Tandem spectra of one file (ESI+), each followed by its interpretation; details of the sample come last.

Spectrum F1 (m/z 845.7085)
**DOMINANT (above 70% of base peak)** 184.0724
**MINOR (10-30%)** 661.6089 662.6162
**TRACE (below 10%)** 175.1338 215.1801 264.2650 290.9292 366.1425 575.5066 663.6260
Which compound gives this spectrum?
A weak lead: PC O-40:2, C48H94NO7P, [M+NH4]+. Observed at 8.6 min.
Assigned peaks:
- 215.1801 = C16H23+

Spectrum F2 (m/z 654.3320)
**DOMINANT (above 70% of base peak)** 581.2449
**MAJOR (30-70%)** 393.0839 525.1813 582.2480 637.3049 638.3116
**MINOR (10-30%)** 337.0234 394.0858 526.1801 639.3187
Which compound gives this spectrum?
Best ion formula, uncertain: C33H54NO8P2+. This spectrum alone may not be enough to confirm it. Observed at 8.6 min.
Ranked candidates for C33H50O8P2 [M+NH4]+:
- CC(C)(C)c1ccc(OP2(=O)OCC3(CO2)COP(=O)(Oc2ccc(C(C)(C)C)cc2C(C)(C)C)OC3)c(C(C)(C)C)c1 (34%)
- none of these (66%)
Assigned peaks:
- 637.3049 = C33H51O8P2+ (loss of NH3)
- 581.2449 = C29H43O8P2+ (loss of C4H11N)
- 525.1813 = C25H35O8P2+ (loss of C8H19N)
- 393.0839 = C15H23O8P2+

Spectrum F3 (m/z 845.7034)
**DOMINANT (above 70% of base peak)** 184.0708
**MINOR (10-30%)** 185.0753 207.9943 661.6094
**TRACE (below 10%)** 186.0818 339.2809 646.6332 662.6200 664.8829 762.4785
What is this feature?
Best ion formula, uncertain: C48H98N2O7P+. A better scan would help confirm this. Observed at 9.3 min.

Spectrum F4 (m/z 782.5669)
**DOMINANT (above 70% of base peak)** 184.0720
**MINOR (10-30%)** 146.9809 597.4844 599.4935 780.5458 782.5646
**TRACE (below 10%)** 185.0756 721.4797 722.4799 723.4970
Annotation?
Best ion formula, uncertain: C44H81NO8P+. Likely class: Glycerophospholipids. Observed at 9.1 min.
Assigned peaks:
- 782.5646 = C44H81NO8P+ (precursor)
- 723.4970 = C41H72O8P+ (loss of C3H9N)

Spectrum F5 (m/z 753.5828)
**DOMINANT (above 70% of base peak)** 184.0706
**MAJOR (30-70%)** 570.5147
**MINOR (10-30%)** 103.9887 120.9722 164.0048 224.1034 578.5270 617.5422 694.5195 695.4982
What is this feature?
Best ion formula, uncertain: C43H82N2O6P+. A better scan would help confirm this. Observed at 9.4 min.

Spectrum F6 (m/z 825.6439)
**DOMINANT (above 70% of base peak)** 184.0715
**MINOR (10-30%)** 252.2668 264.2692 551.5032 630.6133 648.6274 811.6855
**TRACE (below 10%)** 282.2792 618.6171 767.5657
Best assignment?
Best ion formula, uncertain: C47H90N2O7P+. Observed at 8.9 min.
Assigned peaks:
- 767.5657 = C43H80N2O7P+ (loss of C4H10)
- 648.6274 = C42H82NO3+ (loss of C5H8NO4P)
- 618.6171 = C41H80NO2+
- 282.2792 = C18H36NO+
- 264.2692 = C18H34N+
- 252.2668 = C17H34N+

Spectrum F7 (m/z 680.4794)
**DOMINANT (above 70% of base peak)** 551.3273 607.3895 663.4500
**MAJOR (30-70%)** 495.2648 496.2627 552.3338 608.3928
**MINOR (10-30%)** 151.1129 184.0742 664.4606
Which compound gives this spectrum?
Best ion formula, uncertain: C42H67NO4P+. Observed at 8.9 min.
Assigned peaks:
- 663.4500 = C42H64O4P+ (loss of NH3)
- 607.3895 = C38H56O4P+ (loss of C4H11N)
- 551.3273 = C34H48O4P+ (loss of C8H19N)
- 496.2627 = C29H39NO4P+ (loss of C13H28)
- 495.2648 = C30H40O4P+ (loss of C12H27N)

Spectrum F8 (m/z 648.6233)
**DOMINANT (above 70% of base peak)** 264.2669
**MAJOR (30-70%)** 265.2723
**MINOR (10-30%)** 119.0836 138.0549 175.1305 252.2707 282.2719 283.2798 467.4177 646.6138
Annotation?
Best ion formula, uncertain: C42H82NO3+. A better scan would help confirm this. Some main peaks are unassigned, so the spectrum may be mixed. Observed at 9.5 min.

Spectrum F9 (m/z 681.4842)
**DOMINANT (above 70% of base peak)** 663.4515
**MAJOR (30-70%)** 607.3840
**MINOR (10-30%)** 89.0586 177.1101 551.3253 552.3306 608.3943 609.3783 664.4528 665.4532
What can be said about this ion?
Best ion formula, uncertain: C42H67NO4P+. The selected precursor is its M+1 isotope peak. Observed at 9.4 min.

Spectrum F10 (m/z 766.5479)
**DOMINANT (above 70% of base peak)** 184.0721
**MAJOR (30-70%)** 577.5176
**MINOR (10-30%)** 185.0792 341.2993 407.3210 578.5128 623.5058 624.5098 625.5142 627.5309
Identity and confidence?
No confident match or formula. Observed at 9.2 min.

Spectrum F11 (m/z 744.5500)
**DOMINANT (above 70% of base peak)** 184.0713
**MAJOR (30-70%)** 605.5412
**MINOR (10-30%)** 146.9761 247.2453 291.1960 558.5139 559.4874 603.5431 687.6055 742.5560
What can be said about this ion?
Best ion formula, uncertain: C41H79NO8P+. Observed at 9.5 min.
Assigned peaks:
- 603.5431 = C36H76O4P+ (loss of C5H3NO4)
- 291.1960 = C18H27O3+

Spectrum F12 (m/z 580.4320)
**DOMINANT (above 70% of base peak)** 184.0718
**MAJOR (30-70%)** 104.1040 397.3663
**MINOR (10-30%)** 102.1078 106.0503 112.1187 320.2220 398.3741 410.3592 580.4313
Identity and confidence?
Best ion formula, uncertain: C30H63NO7P+. Likely class: Glycerophospholipids. Observed at 9.1 min.
Assigned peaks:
- 580.4313 = C30H63NO7P+ (precursor)
- 410.3592 = C25H48NO3+ (loss of C5H15O4P)
- 397.3663 = C25H49O3+ (loss of C5H14NO4P)
- 106.0503 = C3H8NO3+

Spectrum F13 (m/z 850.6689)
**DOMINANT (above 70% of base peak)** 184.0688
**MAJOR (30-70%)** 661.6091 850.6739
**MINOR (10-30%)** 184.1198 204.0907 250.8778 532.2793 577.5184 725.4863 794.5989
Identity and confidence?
Best ion formula, uncertain: C50H93NO7P+. Observed at 9.2 min.

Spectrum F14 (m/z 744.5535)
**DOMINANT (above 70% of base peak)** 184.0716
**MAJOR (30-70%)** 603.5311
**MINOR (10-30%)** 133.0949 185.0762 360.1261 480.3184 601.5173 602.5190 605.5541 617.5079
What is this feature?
Best ion formula, uncertain: C41H79NO8P+. Likely class: Glycerophospholipids. Observed at 8.8 min.
Assigned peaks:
- 603.5311 = C39H71O4+ (loss of C2H8NO4P)
- 601.5173 = C39H69O4+ (loss of C2H10NO4P)

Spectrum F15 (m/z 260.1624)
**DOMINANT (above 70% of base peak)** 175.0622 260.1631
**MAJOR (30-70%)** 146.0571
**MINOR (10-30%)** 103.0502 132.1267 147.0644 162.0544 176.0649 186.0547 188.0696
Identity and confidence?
Ion C16H22NO2+, likely [M+H]+ of C16H21NO2; structure open. Observed at 9.4 min.

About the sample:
Study organism: Homo sapiens
Mass spectrometer: maXis
Preparation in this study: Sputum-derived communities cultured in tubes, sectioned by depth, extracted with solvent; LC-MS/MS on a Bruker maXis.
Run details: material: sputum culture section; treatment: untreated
Study: 3D WinCF Tubes
